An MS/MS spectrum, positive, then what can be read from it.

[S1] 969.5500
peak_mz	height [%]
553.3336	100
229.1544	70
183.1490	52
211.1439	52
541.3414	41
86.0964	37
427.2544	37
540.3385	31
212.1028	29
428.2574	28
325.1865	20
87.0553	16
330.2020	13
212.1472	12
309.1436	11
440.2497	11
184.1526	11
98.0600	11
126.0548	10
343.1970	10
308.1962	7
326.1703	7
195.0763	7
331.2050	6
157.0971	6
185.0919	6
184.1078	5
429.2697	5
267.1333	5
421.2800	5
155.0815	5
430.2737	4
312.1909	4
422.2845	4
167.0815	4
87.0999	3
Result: By mass alone: 157.0971 C7H13N2O2+, 126.0548 C6H8NO2+, 98.0600 C5H8NO+, 87.0553 C3H7N2O+, 86.0964 C5H12N+. Observed at 2.3 min.

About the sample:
Organism: Pseudomonas
MS platform: Q Exactive
Preparation in this study: Crude Pseudomonas extract fractionated by SPE (20-100%) and numbered chromatographic fractions; LC-MS/MS on a Q Exactive.
Dataset: Fractions Pseudomonas
